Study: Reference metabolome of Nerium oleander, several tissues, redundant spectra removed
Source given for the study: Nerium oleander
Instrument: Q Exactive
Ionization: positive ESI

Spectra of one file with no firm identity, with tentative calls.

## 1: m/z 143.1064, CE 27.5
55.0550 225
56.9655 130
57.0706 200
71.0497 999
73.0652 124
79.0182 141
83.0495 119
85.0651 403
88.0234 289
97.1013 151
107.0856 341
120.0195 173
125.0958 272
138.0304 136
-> Ion C8H15O2+, likely [M+H]+ of C8H14O2; structure open.
Fragment ions: 55.0550: C4H7+ | 57.0706: C4H9+ | 71.0497: C4H7O+ | 73.0652: C4H9O+ | 83.0495: C5H7O+ | 85.0651: C5H9O+ | 97.1013: C7H13+ | 107.0856: C8H11+ | 125.0958: C8H13O+

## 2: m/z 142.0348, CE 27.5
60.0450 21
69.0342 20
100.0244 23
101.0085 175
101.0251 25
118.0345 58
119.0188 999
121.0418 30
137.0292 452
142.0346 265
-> Reads as magnesium adduct ion (MgC4H8NO3+).

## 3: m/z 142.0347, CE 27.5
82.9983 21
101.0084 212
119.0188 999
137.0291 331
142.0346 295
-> Reads as magnesium adduct ion (MgC4H8NO3+).

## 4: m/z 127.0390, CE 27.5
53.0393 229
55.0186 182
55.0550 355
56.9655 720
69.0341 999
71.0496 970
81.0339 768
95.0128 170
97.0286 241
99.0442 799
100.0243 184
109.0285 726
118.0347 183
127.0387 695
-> Precursor loses H2O to 109.0285, CO to 99.0442, CH2O to 97.0286, CH2O2 to 81.0339. Small ions: 109.0285 C6H5O2+, 99.0442 C5H7O2+, 97.0286 C5H5O2+, 95.0128 C5H3O2+, 81.0339 C5H5O+, 71.0496 C4H7O+.

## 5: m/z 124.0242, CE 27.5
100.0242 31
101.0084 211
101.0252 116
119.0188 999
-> Reads as magnesium adduct ion (MgC4H6NO2+).

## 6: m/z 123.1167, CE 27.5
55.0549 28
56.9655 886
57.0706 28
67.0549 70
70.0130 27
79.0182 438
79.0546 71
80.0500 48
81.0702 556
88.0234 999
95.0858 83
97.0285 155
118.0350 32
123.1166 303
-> Ion formula probably C9H15+. Much of the strong signal is not assigned to this ion.

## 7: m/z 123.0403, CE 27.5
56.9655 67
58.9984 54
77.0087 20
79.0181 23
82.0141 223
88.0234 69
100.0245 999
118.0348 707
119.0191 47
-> Reads as magnesium adduct ion (MgC4H7N2O+).

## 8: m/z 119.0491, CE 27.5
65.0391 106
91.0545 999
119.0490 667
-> Ion formula probably C8H7O+.
Structure candidates, most likely first: 0.27 Benzofuran, c1ccc2occc2c1 as [M+H]+ | 0.05 Phenylacetic acid, O=C(O)Cc1ccccc1 as [M+H-H2O]+ | 0.03 Isobenzofuran, c1ccc2cocc2c1 as [M+H]+ | 0.65 other
Fragment ions: 65.0391: C5H5+ | 91.0545: C7H7+ | 119.0490: precursor

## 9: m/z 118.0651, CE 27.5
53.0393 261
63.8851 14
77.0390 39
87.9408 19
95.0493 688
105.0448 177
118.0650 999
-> Ion formula probably C8H8N+.

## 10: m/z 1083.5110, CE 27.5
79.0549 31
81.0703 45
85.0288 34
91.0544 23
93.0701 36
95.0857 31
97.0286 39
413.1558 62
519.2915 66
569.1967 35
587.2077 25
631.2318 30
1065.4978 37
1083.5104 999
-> Small ions: 97.0286 C5H5O2+, 95.0857 C7H11+, 93.0701 C7H9+, 91.0544 C7H7+, 85.0288 C4H5O2+, 81.0703 C6H9+.

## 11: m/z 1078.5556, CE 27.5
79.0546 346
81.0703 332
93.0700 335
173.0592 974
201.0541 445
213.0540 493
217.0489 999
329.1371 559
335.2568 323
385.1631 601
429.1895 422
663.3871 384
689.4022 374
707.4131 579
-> Small ions: 93.0700 C7H9+, 81.0703 C6H9+, 79.0546 C6H7+.

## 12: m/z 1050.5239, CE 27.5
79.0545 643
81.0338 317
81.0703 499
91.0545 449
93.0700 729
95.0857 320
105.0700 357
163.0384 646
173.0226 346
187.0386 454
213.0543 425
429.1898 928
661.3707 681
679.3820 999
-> Small ions: 105.0700 C8H9+, 95.0857 C7H11+, 93.0700 C7H9+, 91.0545 C7H7+, 81.0703 C6H9+, 81.0338 C5H5O+, 79.0545 C6H7+.

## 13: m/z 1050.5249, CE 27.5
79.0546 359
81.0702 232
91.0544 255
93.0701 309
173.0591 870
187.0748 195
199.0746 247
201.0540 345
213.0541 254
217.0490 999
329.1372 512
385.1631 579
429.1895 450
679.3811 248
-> Small ions: 93.0701 C7H9+, 91.0544 C7H7+, 81.0702 C6H9+, 79.0546 C6H7+.

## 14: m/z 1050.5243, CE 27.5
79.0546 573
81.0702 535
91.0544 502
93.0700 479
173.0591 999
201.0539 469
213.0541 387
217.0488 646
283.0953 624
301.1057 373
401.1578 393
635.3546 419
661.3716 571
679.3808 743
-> Small ions: 93.0700 C7H9+, 91.0544 C7H7+, 81.0702 C6H9+, 79.0546 C6H7+.

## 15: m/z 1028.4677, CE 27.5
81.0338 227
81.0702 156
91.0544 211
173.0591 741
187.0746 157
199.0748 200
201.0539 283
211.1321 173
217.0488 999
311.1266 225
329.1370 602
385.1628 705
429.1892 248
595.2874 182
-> Small ions: 91.0544 C7H7+, 81.0702 C6H9+, 81.0338 C5H5O+.

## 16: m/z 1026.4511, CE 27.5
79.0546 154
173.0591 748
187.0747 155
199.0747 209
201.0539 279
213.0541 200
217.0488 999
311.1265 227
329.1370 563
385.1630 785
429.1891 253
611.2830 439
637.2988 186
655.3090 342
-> Small ions: 79.0546 C6H7+.

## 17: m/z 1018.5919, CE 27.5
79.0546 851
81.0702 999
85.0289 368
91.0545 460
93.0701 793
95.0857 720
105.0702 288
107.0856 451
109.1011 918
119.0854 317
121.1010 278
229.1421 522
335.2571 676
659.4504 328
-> Ion formula probably C51H88NO19+.
Fragment ions: 79.0546: C6H7+ | 81.0702: C6H9+ | 85.0289: C4H5O2+ | 91.0545: C7H7+ | 93.0701: C7H9+ | 95.0857: C7H11+ | 105.0702: C8H9+ | 107.0856: C8H11+ | 109.1011: C8H13+ | 119.0854: C9H11+ | 121.1010: C9H13+ | 335.2571: C21H35O3+ | 659.4504: C39H63O8+
